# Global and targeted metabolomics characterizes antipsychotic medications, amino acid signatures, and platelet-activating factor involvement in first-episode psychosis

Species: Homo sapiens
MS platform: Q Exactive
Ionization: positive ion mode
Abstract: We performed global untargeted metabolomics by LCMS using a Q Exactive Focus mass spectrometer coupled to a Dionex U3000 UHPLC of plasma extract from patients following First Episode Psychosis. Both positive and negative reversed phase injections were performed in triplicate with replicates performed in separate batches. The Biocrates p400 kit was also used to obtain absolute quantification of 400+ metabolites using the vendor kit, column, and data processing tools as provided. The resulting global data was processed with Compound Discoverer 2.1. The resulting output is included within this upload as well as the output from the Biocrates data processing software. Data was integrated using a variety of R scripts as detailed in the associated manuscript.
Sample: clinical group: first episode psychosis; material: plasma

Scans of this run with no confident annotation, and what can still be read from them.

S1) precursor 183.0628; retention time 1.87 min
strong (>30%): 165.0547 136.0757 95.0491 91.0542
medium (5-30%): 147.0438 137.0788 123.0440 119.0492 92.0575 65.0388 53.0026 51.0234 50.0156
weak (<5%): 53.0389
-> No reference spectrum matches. Formula: undetermined.

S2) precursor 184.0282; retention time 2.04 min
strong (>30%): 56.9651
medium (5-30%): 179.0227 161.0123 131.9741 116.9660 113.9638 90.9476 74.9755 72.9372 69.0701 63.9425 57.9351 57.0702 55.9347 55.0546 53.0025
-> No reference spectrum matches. Formula: undetermined. Small ions: 55.0546 C4H7+.

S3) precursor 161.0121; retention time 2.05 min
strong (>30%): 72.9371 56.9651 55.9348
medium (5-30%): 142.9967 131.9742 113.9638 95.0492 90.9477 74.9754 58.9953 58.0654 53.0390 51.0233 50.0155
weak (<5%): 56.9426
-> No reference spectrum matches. Formula: undetermined. Small ions: 53.0390 C4H5+, 51.0233 C4H3+.

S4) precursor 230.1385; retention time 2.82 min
strong (>30%): 85.0284 [C4H5O2+]
medium (5-30%): 230.1383 [C11H20NO4+ precursor] 106.9299 95.9137 60.0809 [C3H10N+] 56.9651
weak (<5%): 224.8863 144.9933
-> The ion is C11H20NO4+. This scan alone may not settle the call. (p = 0.98)

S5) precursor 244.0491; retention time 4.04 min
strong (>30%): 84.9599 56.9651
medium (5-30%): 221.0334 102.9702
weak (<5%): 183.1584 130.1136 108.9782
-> Likely inorganic or metal-containing ion. (p = 0.80)

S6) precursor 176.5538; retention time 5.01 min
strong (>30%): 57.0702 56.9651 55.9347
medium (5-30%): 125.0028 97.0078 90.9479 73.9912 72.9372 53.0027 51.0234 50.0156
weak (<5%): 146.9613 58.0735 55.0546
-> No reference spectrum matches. Formula: undetermined.

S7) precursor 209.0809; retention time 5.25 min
strong (>30%): 149.0602 [C9H9O2+ loss of C2H4O2] 103.0543 [C8H7+] 57.0702 [C4H9+] 56.9651 51.0234 [C4H3+]
medium (5-30%): 184.9691 131.0492 [C9H7O+ loss of C2H6O3] 123.0442 [C7H7O2+ loss of C4H6O2] 95.0493 [C6H7O+] 73.9912 53.0389 [C4H5+] 53.0026 [C3HO+] 50.0156 [C4H2+•]
weak (<5%): 174.9851 141.0004 97.0076 72.9370
-> The ion is C11H13O4+. (p = 1.00)

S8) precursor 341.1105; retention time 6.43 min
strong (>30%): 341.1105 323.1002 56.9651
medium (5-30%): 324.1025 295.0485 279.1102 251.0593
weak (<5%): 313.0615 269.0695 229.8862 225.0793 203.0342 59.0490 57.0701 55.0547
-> The ion is C16H18N2NaO5+. Another ion of the same compound would help confirm this.

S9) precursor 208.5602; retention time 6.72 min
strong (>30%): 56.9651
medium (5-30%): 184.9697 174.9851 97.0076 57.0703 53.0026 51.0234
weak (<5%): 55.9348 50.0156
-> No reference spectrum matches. Formula: undetermined.

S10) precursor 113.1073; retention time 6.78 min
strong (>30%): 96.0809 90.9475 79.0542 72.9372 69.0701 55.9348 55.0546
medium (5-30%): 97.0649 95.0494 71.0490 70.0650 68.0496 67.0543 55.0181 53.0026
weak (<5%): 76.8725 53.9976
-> The ion is C6H13N2+. Some main peaks are unassigned, so the spectrum may be mixed.

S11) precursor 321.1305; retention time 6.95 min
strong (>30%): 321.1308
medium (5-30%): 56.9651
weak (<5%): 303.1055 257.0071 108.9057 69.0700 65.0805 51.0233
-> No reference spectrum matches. Formula: undetermined. Small ions: 69.0700 C5H9+, 51.0233 C4H3+.

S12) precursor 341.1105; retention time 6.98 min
strong (>30%): 341.1106 [C16H18N2NaO5+ precursor] 323.0999 [C16H16N2NaO4+ loss of H2O]
medium (5-30%): 324.1033 279.1105 [C15H16N2NaO2+ loss of CH2O3] 56.9651
weak (<5%): 280.1158 271.8294 200.9744 91.9234 80.9478 71.0855 [C5H11+] 67.0545 [C5H7+] 57.0701 [C4H9+]
-> Best ion formula, uncertain: C16H18N2NaO5+. Another ion of the same compound would help confirm this. (p = 0.78)

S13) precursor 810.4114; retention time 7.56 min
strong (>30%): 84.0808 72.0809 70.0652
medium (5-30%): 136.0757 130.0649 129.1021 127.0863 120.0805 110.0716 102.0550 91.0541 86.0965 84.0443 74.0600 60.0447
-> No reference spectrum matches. Formula: undetermined. Small ions: 136.0757 C8H10NO+, 130.0649 C9H8N+, 129.1021 C6H13N2O+, 120.0805 C8H10N+, 102.0550 C4H8NO2+, 91.0541 C7H7+, 86.0965 C5H12N+, 84.0808 C5H10N+, 84.0443 C4H6NO+, 74.0600 C3H8NO+, 72.0809 C4H10N+, 70.0652 C4H8N+, 60.0447 C2H6NO+. Possible markers: 120.0805 (phenylalanine immonium), 86.0965 (leucine or isoleucine immonium), 84.0808 (lysine or pipecolate immonium).

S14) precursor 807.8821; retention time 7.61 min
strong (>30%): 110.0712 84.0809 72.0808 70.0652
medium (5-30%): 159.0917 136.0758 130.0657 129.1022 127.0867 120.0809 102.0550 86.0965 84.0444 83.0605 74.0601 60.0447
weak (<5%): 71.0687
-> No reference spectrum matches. Formula: undetermined. Small ions: 159.0917 C10H11N2+, 136.0758 C8H10NO+, 130.0657 C9H8N+, 129.1022 C6H13N2O+, 127.0867 C6H11N2O+, 120.0809 C8H10N+, 110.0712 C5H8N3+, 102.0550 C4H8NO2+, 86.0965 C5H12N+, 84.0809 C5H10N+, 84.0444 C4H6NO+, 83.0605 C4H7N2+, 74.0601 C3H8NO+, 72.0808 C4H10N+, 70.0652 C4H8N+, 60.0447 C2H6NO+. Possible markers: 130.0657 (indole methylene), 120.0809 (phenylalanine immonium), 110.0712 (histidine immonium).

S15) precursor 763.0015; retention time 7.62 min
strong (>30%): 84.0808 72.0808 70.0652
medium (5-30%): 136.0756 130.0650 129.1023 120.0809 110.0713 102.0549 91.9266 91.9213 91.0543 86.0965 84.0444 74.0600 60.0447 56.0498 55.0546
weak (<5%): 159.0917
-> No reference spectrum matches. Formula: undetermined. Small ions: 136.0756 C8H10NO+, 130.0650 C9H8N+, 129.1023 C6H13N2O+, 120.0809 C8H10N+, 110.0713 C5H8N3+, 102.0549 C4H8NO2+, 91.0543 C7H7+, 86.0965 C5H12N+, 84.0808 C5H10N+, 84.0444 C4H6NO+, 74.0600 C3H8NO+, 72.0808 C4H10N+, 70.0652 C4H8N+, 60.0447 C2H6NO+, 56.0498 C3H6N+, 55.0546 C4H7+. Possible markers: 120.0809 (phenylalanine immonium), 110.0713 (histidine immonium), 86.0965 (leucine or isoleucine immonium).
